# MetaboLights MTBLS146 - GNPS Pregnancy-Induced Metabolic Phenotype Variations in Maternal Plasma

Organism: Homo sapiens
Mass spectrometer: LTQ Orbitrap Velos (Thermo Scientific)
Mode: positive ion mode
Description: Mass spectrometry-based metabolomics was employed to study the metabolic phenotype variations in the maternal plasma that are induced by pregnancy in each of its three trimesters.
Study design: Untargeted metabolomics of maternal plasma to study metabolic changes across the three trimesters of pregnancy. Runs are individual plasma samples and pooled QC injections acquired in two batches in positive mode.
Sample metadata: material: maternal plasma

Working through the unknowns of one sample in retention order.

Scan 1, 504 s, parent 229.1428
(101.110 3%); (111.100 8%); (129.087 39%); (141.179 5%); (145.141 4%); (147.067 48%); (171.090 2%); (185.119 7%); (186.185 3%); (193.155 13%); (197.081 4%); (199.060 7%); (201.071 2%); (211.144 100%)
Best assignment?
Tentative composition C12H21O4+. A better scan would help confirm this. Much of the strong signal is not assigned to this ion.

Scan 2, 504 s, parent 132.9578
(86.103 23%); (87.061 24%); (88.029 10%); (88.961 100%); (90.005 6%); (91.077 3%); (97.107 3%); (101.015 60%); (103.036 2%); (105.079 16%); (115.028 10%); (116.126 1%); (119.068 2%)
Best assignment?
Likely inorganic or metal-containing ion. A better scan would help confirm this. Estimated probability 0.70.

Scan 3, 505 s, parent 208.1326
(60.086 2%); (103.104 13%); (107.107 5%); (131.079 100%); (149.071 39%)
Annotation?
Tentative composition C12H18NO2+. A better scan would help confirm this. Much of the strong signal is not assigned to this ion.

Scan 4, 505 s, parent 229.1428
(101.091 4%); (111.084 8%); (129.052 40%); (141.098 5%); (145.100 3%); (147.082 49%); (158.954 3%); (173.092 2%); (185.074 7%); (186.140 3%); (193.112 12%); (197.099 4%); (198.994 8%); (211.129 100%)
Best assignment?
Tentative composition C12H21O4+. A better scan would help confirm this.

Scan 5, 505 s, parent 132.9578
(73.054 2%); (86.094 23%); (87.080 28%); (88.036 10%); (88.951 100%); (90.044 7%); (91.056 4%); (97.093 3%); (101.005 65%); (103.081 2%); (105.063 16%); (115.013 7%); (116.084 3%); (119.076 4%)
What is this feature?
Likely inorganic or metal-containing ion. A better scan would help confirm this. Estimated probability 0.72.

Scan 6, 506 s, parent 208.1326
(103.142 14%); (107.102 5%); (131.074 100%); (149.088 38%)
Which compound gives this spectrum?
Tentative composition C12H18NO2+. A better scan would help confirm this. Estimated probability 0.81.

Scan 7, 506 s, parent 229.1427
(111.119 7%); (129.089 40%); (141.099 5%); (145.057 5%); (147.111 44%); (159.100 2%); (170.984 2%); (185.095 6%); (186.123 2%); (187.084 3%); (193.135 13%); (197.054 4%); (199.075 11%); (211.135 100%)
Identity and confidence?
Tentative composition C12H21O4+. A better scan would help confirm this. Much of the strong signal is not assigned to this ion.

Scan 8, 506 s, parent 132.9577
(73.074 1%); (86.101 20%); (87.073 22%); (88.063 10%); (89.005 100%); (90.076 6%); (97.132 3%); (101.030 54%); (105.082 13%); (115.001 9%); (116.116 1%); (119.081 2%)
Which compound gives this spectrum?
Likely inorganic or metal-containing ion. A better scan would help confirm this. Estimated probability 0.74.

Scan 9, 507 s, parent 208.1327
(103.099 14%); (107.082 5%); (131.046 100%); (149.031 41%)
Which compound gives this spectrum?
Tentative composition C12H18NO2+. A better scan would help confirm this. Much of the strong signal is not assigned to this ion.

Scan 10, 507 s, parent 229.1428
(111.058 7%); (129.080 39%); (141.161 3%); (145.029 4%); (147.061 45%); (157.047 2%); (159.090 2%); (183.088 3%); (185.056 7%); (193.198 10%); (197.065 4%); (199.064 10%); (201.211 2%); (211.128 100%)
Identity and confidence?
Tentative composition C12H21O4+. A better scan would help confirm this.

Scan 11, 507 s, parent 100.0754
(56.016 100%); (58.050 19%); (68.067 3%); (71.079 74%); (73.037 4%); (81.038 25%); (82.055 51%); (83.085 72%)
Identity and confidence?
Tentative composition C5H10NO+. Much of the strong signal is not assigned to this ion.

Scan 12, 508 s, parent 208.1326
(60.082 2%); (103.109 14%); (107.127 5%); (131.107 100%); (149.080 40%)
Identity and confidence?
Tentative composition C12H18NO2+. A better scan would help confirm this. Estimated probability 0.86.

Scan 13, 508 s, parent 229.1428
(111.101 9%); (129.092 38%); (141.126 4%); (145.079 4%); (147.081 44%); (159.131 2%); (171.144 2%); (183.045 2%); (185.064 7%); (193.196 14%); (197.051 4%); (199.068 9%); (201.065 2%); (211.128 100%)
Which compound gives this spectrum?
Tentative composition C12H21O4+. A better scan would help confirm this. Much of the strong signal is not assigned to this ion.

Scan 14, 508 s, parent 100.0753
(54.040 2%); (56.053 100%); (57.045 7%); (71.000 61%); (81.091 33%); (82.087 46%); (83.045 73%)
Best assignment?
Tentative composition C5H10NO+. A better scan would help confirm this. Much of the strong signal is not assigned to this ion.

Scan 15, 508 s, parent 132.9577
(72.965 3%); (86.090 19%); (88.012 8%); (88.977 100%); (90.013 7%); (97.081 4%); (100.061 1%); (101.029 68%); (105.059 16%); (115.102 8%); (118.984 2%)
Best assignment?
Likely inorganic or metal-containing ion. A better scan would help confirm this. Estimated probability 0.72.

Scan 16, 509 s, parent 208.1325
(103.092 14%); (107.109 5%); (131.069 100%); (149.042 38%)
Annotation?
Tentative composition C12H18NO2+. A better scan would help confirm this. Much of the strong signal is not assigned to this ion.

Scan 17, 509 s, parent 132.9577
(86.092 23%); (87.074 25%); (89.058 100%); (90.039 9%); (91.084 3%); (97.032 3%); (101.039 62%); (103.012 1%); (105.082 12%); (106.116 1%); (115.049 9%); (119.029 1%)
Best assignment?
Likely inorganic or metal-containing ion. A better scan would help confirm this. Estimated probability 0.74.

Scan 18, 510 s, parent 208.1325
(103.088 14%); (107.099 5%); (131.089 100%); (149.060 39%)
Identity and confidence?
Precursor loses C3H9N to 149.060. Tentative composition C12H18NO2+. A better scan would help confirm this. Much of the strong signal is not assigned to this ion.

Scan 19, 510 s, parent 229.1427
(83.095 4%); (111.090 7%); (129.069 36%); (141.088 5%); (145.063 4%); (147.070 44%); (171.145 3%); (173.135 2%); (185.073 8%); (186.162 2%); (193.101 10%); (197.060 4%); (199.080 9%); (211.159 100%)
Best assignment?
Tentative composition C12H21O4+. A better scan would help confirm this. Much of the strong signal is not assigned to this ion.

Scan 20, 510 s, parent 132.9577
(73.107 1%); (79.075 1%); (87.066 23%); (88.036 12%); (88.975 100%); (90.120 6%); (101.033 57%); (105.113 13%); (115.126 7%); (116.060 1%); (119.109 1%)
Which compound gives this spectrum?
Likely inorganic or metal-containing ion. A better scan would help confirm this. Estimated probability 0.72.

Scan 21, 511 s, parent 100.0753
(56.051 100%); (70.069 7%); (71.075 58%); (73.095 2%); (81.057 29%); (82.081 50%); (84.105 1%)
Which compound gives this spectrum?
Ion formula C5H10NO+; adduct and structure open. A better scan would help confirm this. Estimated probability 0.96.

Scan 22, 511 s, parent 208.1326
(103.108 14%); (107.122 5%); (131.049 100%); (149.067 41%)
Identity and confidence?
Tentative composition C12H18NO2+. Estimated probability 0.68.

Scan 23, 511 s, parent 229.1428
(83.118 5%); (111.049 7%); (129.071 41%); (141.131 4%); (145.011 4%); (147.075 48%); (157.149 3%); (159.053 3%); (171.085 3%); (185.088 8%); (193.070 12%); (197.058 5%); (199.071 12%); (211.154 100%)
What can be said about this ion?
Tentative composition C12H21O4+. A better scan would help confirm this. Much of the strong signal is not assigned to this ion.

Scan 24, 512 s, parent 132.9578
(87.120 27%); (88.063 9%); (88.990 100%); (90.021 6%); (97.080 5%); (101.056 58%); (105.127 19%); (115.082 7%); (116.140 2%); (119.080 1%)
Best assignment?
Likely inorganic or metal-containing ion. A better scan would help confirm this. Estimated probability 0.67.

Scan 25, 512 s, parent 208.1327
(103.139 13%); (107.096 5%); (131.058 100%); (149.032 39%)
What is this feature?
Tentative composition C12H18NO2+. A better scan would help confirm this. Much of the strong signal is not assigned to this ion.

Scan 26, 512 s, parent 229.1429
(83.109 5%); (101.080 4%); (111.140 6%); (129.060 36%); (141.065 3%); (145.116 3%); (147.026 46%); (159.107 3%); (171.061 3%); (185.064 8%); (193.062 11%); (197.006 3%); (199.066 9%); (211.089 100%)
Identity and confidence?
Tentative composition C12H21O4+. A better scan would help confirm this. Much of the strong signal is not assigned to this ion.

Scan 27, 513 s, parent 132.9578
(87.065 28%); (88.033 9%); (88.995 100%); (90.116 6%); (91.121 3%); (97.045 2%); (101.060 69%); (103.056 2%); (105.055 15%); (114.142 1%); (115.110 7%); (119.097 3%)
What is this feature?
Likely inorganic or metal-containing ion. A better scan would help confirm this. Estimated probability 0.63.

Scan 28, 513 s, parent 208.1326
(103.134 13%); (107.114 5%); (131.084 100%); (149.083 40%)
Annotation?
Tentative composition C12H18NO2+. A better scan would help confirm this. Estimated probability 0.86.

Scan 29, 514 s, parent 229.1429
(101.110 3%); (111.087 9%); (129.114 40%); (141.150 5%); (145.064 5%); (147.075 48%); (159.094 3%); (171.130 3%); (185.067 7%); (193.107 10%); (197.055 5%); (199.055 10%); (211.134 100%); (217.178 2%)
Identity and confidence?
C12H21O4+; most likely C12H20O4 as [M+H]+. No structure assigned. Much of the strong signal is not assigned to this ion.
